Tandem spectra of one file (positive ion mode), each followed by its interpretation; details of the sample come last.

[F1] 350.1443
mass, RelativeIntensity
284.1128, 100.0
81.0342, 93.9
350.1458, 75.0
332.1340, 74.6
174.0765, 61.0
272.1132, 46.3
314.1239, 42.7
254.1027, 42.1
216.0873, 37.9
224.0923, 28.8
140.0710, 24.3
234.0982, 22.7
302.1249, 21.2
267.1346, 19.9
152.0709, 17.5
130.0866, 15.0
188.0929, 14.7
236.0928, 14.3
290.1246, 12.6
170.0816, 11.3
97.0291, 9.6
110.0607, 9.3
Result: Likely formula C14H23NO9 ([M+H]+, ion C14H24NO9+). Confidence 0.86. It comes off at 147 s.
Fragment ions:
81.0342 C5H5O+
97.0291 C5H5O2+
110.0607 C6H8NO+
130.0866 C6H12NO2+
140.0710 C7H10NO2+
152.0709 C8H10NO2+
170.0816 C8H12NO3+
174.0765 C7H12NO4+
188.0929 C8H14NO4+
216.0873 C9H14NO5+
224.0923 C11H14NO4+
234.0982 C9H16NO6+
236.0928 C12H14NO4+
254.1027 C12H16NO5+ loss of C2H8O4
272.1132 C12H18NO6+ loss of C2H6O3
290.1246 C12H20NO7+ loss of C2H4O2
302.1249 C13H20NO7+ loss of CH4O2
314.1239 C14H20NO7+ loss of 2 H2O
350.1458 precursor

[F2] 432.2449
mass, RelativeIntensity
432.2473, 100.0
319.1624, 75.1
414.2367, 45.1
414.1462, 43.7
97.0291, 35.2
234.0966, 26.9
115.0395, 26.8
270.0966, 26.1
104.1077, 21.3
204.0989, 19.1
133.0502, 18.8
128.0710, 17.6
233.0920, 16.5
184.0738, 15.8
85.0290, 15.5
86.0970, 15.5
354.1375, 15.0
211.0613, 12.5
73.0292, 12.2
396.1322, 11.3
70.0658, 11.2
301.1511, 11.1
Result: Mass differences fit H2O to 414.2367. Small ions: 133.0502 C5H9O4+, 128.0710 C6H10NO2+, 115.0395 C5H7O3+, 104.1077 C5H14NO+, 97.0291 C5H5O2+, 86.0970 C5H12N+, 85.0290 C4H5O2+, 73.0292 C3H5O2+, 70.0658 C4H8N+. No confident formula. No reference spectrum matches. It comes off at 147 s.

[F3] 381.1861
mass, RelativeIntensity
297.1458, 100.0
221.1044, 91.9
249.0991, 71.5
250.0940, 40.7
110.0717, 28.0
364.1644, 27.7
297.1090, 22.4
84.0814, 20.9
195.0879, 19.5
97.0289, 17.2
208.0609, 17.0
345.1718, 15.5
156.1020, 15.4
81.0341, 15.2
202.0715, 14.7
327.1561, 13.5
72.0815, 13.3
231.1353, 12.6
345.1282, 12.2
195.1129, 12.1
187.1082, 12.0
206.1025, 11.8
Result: Likely formula C15H28N2O9 ([M+H]+, ion C15H29N2O9+). Class: Carboxylic acids and derivatives. A better scan would help confirm this. Confidence 0.83. It comes off at 147 s.
Fragment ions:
72.0815 C4H10N+
81.0341 C5H5O+
84.0814 C5H10N+
97.0289 C5H5O2+
156.1020 C8H14NO2+
187.1082 C8H15N2O3+
195.0879 C7H15O6+
195.1129 C10H15N2O2+
202.0715 C8H12NO5+
206.1025 C8H16NO5+
208.0609 C10H10NO4+
231.1353 C10H19N2O4+
250.0940 C9H16NO7+
297.1090 C13H17N2O6+ loss of C2H12O3
297.1458 C14H21N2O5+ loss of CH8O4
327.1561 C15H23N2O6+ loss of 3 H2O

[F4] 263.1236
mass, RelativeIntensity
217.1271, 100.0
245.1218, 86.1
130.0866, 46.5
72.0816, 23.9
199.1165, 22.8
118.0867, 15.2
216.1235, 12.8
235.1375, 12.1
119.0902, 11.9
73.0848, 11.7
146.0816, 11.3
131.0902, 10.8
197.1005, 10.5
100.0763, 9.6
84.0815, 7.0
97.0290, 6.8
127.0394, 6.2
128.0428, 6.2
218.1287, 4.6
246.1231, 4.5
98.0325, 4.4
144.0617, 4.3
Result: Small ions: 146.0816 C6H12NO3+, 130.0866 C6H12NO2+, 127.0394 C6H7O3+, 118.0867 C5H12NO2+, 100.0763 C5H10NO+, 97.0290 C5H5O2+, 84.0815 C5H10N+, 72.0816 C4H10N+. No confident formula. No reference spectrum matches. It comes off at 147 s.

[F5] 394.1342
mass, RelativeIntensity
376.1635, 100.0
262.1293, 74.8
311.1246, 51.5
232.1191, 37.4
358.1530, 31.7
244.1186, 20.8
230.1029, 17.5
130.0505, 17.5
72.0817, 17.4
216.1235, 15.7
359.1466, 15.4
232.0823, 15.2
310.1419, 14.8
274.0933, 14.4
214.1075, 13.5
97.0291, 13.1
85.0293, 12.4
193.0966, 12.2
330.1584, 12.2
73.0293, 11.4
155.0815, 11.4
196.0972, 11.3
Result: Mass differences fit C6H10O5 to 232.0823. Small ions: 130.0505 C5H8NO3+, 97.0291 C5H5O2+, 85.0293 C4H5O2+, 73.0293 C3H5O2+, 72.0817 C4H10N+. No confident formula. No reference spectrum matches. It comes off at 148 s.

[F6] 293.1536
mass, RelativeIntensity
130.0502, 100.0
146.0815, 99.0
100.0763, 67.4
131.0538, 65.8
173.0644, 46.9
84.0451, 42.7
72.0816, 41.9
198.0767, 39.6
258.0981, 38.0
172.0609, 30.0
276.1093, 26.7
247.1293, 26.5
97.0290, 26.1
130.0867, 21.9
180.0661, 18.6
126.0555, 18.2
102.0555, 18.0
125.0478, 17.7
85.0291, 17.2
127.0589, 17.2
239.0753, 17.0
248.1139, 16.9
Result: Small ions: 146.0815 C6H12NO3+, 130.0867 C6H12NO2+, 130.0502 C5H8NO3+, 102.0555 C4H8NO2+, 100.0763 C5H10NO+, 97.0290 C5H5O2+, 85.0291 C4H5O2+, 84.0451 C4H6NO+, 72.0816 C4H10N+. No confident formula. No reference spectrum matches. It comes off at 148 s.

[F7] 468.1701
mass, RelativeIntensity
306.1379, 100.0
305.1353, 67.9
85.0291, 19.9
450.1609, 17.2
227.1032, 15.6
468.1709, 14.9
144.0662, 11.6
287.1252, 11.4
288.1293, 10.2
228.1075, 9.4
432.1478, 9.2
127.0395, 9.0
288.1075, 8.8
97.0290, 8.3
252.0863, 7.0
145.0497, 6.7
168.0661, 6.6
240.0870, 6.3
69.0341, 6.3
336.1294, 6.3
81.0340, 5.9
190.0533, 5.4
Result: Mass differences fit H2O to 450.1609, C12H20O10 to 144.0662. Small ions: 168.0661 C8H10NO3+, 144.0662 C6H10NO3+, 127.0395 C6H7O3+, 97.0290 C5H5O2+, 85.0291 C4H5O2+, 81.0340 C5H5O+, 69.0341 C4H5O+. No confident formula. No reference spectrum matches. It comes off at 148 s.

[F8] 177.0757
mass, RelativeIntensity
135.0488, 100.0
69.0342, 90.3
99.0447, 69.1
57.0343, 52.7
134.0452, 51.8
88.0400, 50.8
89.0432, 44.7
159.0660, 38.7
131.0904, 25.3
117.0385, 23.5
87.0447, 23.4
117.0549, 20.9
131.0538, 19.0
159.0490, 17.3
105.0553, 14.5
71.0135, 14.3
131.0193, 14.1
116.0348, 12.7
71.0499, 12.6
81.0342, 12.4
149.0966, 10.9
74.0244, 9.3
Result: Ion formula C7H13O5+; adduct and structure open. It comes off at 148 s.

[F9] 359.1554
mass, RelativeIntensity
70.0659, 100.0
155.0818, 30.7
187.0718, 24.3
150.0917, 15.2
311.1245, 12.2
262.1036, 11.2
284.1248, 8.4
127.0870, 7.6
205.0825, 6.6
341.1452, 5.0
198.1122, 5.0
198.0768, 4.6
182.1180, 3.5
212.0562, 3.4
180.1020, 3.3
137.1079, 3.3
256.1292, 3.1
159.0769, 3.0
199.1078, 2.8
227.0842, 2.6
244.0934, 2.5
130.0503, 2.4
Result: Tentative composition C14H23N4O7+. Another ion of the same compound would help confirm this. Confidence 0.71. It comes off at 148 s.
Fragment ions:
70.0659 C4H8N+
127.0870 C6H11N2O+
150.0917 C9H12NO+
155.0818 C7H11N2O2+
187.0718 C7H11N2O4+
198.0768 C9H12NO4+
205.0825 C7H13N2O5+
262.1036 C9H16N3O6+ loss of C5H7NO
284.1248 C12H18N3O5+ loss of C2H5NO2

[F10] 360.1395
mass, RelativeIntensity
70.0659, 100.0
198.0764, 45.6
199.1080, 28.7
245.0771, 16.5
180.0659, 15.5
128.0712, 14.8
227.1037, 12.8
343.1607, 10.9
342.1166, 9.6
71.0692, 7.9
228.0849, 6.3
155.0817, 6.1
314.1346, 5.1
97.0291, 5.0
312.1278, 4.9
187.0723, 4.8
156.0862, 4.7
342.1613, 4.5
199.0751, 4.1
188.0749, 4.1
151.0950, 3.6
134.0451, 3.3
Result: Tentatively Pro-Glu-Asp, O=C(O)CCC(NC(=O)C1CCCN1)C(=O)NC(CC(=O)O)C(=O)O or a related isomer (C14H21N3O8, [M+H]+). Confidence 0.51. It comes off at 148 s.
Fragment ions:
70.0659 C4H8N+
97.0291 C5H5O2+
128.0712 C6H10NO2+
155.0817 C7H11N2O2+
180.0659 C9H10NO3+
187.0723 C7H11N2O4+
198.0764 C9H12NO4+
199.1080 C9H15N2O3+
227.1037 C10H15N2O4+
245.0771 C9H13N2O6+
Ranked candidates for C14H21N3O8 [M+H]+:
Pro-Glu-Asp, O=C(O)CCC(NC(=O)C1CCCN1)C(=O)NC(CC(=O)O)C(=O)O (16%)
not listed (84%)

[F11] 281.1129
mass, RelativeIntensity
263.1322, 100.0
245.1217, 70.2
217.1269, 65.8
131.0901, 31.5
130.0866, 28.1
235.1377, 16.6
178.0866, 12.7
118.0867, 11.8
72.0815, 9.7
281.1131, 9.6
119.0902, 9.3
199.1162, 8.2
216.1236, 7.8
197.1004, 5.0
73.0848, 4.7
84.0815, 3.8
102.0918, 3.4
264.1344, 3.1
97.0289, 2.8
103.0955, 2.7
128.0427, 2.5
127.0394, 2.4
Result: Small ions: 130.0866 C6H12NO2+, 118.0867 C5H12NO2+, 72.0815 C4H10N+. No confident formula. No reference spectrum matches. It comes off at 148 s.

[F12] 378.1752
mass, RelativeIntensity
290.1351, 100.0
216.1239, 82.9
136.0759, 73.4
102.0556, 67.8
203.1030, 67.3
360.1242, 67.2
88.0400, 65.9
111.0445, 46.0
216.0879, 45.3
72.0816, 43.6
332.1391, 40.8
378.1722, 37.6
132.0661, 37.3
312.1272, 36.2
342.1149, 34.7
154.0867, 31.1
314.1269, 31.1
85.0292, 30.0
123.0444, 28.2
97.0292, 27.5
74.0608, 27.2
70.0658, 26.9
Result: Mass differences fit C6H10O5 to 216.1239. Small ions: 154.0867 C8H12NO2+, 136.0759 C8H10NO+, 132.0661 C5H10NO3+, 123.0444 C7H7O2+, 111.0445 C6H7O2+, 102.0556 C4H8NO2+, 97.0292 C5H5O2+, 88.0400 C3H6NO2+, 85.0292 C4H5O2+, 74.0608 C3H8NO+, 72.0816 C4H10N+, 70.0658 C4H8N+. No confident formula. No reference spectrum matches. It comes off at 148 s.

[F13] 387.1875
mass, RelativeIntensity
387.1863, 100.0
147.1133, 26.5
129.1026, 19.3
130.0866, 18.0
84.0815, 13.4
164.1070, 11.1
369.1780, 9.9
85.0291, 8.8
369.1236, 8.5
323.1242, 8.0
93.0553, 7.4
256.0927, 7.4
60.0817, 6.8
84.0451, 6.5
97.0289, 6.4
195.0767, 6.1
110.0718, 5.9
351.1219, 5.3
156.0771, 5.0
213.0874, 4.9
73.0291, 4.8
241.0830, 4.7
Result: Mass differences fit H2O to 369.1780. Small ions: 156.0771 C6H10N3O2+, 147.1133 C6H15N2O2+, 130.0866 C6H12NO2+, 129.1026 C6H13N2O+, 110.0718 C5H8N3+, 97.0289 C5H5O2+, 93.0553 C3H9O3+, 85.0291 C4H5O2+, 84.0815 C5H10N+, 84.0451 C4H6NO+, 73.0291 C3H5O2+. Ranked ion formulas (unconfirmed): C16H27N4O7+ (82% of fragment height). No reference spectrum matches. It comes off at 149 s.

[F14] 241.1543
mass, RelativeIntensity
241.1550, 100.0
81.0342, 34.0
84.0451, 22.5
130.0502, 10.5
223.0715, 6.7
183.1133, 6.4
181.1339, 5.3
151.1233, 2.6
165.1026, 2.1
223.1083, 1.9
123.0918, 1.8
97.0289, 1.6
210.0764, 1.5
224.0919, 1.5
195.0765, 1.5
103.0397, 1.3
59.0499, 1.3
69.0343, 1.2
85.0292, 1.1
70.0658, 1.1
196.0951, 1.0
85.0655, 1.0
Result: Tentative composition C12H21N2O3+. Confidence 0.52. It comes off at 149 s.
Fragment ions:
81.0342 C5H5O+
84.0451 C4H6NO+
97.0289 C5H5O2+
123.0918 C7H11N2+
130.0502 C5H8NO3+
151.1233 C9H15N2+ loss of C3H6O3
165.1026 C9H13N2O+ loss of C3H8O2
181.1339 C10H17N2O+ loss of C2H4O2
183.1133 C9H15N2O2+ loss of C3H6O
241.1550 precursor

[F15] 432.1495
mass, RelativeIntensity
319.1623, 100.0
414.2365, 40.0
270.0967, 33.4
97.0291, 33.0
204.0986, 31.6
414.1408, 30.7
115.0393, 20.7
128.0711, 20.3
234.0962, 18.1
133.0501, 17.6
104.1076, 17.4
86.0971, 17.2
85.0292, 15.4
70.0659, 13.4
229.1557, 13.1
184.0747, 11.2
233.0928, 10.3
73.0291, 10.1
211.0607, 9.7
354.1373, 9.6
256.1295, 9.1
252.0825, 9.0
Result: Mass differences fit H2O to 414.1408. Small ions: 133.0501 C5H9O4+, 128.0711 C6H10NO2+, 115.0393 C5H7O3+, 104.1076 C5H14NO+, 97.0291 C5H5O2+, 86.0971 C5H12N+, 85.0292 C4H5O2+, 73.0291 C3H5O2+, 70.0659 C4H8N+. No confident formula. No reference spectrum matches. It comes off at 149 s.

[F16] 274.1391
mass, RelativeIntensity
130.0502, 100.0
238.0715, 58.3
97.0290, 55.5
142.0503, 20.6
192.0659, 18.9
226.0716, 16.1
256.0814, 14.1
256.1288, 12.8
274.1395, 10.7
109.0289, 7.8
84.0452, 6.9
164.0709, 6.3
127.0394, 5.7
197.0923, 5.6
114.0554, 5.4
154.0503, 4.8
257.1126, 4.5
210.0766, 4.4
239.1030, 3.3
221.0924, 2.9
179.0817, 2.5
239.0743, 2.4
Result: Mass differences fit H2O to 256.1288. Small ions: 142.0503 C6H8NO3+, 130.0502 C5H8NO3+, 127.0394 C6H7O3+, 114.0554 C5H8NO2+, 109.0289 C6H5O2+, 97.0290 C5H5O2+, 84.0452 C4H6NO+. No confident formula. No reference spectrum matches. It comes off at 149 s.

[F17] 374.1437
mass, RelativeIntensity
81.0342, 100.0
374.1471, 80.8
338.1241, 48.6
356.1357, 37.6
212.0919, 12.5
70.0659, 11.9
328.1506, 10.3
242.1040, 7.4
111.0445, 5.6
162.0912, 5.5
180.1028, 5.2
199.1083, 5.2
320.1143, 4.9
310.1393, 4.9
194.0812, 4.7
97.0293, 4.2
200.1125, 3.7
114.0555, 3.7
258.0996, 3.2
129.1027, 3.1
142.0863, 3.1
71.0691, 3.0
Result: Tentative composition C16H24NO9+. A better scan would help confirm this. Confidence 0.61. It comes off at 149 s.
Fragment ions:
70.0659 C4H8N+
81.0342 C5H5O+
97.0293 C5H5O2+
111.0445 C6H7O2+
162.0912 C10H12NO+
180.1028 C10H14NO2+
194.0812 C10H12NO3+
212.0919 C10H14NO4+
242.1040 C11H16NO5+
320.1143 C16H18NO6+ loss of 3 H2O
338.1241 C16H20NO7+ loss of 2 H2O
356.1357 C16H22NO8+ loss of H2O
374.1471 precursor

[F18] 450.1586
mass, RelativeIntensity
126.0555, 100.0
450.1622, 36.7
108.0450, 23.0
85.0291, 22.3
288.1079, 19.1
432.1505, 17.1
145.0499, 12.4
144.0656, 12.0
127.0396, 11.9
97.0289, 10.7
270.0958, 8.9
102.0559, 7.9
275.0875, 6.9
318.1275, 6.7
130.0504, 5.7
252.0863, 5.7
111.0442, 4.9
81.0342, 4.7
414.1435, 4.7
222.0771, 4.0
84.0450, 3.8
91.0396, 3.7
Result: Mass differences fit H2O to 432.1505, C6H10O5 to 288.1079. Small ions: 144.0656 C6H10NO3+, 130.0504 C5H8NO3+, 127.0396 C6H7O3+, 126.0555 C6H8NO2+, 108.0450 C6H6NO+, 102.0559 C4H8NO2+, 97.0289 C5H5O2+, 85.0291 C4H5O2+. No confident formula. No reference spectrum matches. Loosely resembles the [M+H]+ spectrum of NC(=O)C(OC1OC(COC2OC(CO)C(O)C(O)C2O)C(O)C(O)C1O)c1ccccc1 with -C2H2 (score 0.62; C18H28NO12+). It comes off at 149 s.

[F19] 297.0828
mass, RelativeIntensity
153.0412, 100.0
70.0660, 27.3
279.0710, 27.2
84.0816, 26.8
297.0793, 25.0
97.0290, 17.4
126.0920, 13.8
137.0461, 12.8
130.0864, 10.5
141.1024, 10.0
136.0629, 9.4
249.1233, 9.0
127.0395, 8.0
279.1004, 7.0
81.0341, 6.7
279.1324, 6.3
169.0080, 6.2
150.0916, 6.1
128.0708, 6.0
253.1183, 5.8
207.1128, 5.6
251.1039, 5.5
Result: Small ions: 137.0461 C5H5N4O+, 128.0708 C6H10NO2+, 127.0395 C6H7O3+, 97.0290 C5H5O2+, 84.0816 C5H10N+, 81.0341 C5H5O+, 70.0660 C4H8N+. No confident formula. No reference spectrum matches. It comes off at 149 s.

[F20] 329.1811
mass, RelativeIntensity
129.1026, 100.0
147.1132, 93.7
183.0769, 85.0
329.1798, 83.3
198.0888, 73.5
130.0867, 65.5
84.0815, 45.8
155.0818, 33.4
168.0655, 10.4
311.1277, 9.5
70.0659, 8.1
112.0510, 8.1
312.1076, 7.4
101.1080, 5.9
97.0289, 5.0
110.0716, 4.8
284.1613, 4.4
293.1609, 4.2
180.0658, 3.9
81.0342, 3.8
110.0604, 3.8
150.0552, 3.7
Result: Small ions: 147.1132 C6H15N2O2+, 130.0867 C6H12NO2+, 129.1026 C6H13N2O+, 112.0510 C4H6N3O+, 101.1080 C5H13N2+, 84.0815 C5H10N+, 70.0659 C4H8N+. No confident formula. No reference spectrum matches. It comes off at 150 s.

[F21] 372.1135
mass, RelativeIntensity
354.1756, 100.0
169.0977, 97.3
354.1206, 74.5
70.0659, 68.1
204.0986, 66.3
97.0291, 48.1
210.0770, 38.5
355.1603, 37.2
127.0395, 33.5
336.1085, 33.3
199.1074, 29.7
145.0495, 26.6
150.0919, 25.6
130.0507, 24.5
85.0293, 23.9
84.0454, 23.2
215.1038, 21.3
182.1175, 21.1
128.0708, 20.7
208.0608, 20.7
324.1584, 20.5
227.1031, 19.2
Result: Tentative composition C12H22NO12+. It comes off at 150 s.

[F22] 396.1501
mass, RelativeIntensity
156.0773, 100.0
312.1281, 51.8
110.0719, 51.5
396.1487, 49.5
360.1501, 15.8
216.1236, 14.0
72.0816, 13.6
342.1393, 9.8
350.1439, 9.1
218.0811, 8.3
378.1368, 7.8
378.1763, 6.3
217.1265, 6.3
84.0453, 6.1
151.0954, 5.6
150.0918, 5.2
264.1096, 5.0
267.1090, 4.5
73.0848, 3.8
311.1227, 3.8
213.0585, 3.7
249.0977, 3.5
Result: Small ions: 156.0773 C6H10N3O2+, 150.0918 C9H12NO+, 110.0719 C5H8N3+, 84.0453 C4H6NO+, 72.0816 C4H10N+. No confident formula. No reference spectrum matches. It comes off at 150 s.

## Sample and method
Source given for the study: cereal vinegar sediment (food)
Instrument: Q Exactive HF-X
Preparation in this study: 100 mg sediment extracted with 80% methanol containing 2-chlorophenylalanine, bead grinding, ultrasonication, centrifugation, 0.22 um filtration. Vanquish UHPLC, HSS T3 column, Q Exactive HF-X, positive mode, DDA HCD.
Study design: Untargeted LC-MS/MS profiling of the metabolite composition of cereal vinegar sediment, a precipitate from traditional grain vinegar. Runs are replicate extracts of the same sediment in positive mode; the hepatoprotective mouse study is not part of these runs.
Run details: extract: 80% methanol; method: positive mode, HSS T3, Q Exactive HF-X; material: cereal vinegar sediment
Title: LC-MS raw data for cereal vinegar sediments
Keywords: cereal vinegar sediment, LC-MS
